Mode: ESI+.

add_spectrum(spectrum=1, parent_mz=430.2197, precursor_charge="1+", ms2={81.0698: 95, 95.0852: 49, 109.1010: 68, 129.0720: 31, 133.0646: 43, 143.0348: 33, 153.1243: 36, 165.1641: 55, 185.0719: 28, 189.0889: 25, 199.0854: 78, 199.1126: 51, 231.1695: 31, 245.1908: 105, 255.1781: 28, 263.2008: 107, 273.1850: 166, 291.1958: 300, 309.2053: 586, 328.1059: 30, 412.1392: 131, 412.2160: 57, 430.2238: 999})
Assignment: Small ions: 165.1641 C12H21+, 109.1010 C8H13+, 95.0852 C7H11+, 81.0698 C6H9+. No formula scored well. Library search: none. RT 295 s.

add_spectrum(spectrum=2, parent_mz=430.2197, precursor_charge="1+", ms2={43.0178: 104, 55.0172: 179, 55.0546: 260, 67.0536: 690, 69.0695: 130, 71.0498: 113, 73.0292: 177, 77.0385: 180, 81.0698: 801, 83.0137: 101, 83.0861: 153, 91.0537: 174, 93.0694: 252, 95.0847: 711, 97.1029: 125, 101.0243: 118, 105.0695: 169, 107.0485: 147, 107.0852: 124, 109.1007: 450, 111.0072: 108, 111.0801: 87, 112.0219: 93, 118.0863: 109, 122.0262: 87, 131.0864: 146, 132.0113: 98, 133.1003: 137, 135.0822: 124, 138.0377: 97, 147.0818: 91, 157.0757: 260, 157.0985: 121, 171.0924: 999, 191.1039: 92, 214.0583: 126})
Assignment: Small ions: 157.0757 C10H9N2+, 133.1003 C10H13+, 131.0864 C10H11+, 118.0863 C5H12NO2+, 111.0072 C5H3O3+, 109.1007 C8H13+, 107.0852 C8H11+, 105.0695 C8H9+, 95.0847 C7H11+, 93.0694 C7H9+, 91.0537 C7H7+, 83.0861 C6H11+, 83.0137 C4H3O2+, 81.0698 C6H9+, 77.0385 C6H5+, 73.0292 C3H5O2+, 71.0498 C4H7O+, 69.0695 C5H9+, 67.0536 C5H7+, 55.0546 C4H7+, 55.0172 C3H3O+, 43.0178 C2H3O+. Possible markers: 91.0537 (benzyl or tropylium). No formula scored well. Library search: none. RT 295 s.

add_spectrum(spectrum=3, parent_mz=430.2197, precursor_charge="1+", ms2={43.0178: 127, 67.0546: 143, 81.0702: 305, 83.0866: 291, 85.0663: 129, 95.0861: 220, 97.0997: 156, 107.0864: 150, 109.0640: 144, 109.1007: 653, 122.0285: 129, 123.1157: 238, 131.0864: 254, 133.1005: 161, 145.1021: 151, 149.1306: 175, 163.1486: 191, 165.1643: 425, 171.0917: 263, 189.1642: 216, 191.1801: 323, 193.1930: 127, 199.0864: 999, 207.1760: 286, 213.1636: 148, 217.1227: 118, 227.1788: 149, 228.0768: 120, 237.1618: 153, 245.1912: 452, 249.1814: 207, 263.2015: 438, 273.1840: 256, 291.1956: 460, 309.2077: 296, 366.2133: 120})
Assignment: Small ions: 165.1643 C12H21+, 163.1486 C12H19+, 133.1005 C10H13+, 109.1007 C8H13+, 107.0864 C8H11+, 95.0861 C7H11+, 81.0702 C6H9+, 67.0546 C5H7+, 43.0178 C2H3O+. No formula scored well. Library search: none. RT 295 s.

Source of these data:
Source: Penicillium atrosanguineum
Instrument: 6545 Q-TOF LC/MS
Preparation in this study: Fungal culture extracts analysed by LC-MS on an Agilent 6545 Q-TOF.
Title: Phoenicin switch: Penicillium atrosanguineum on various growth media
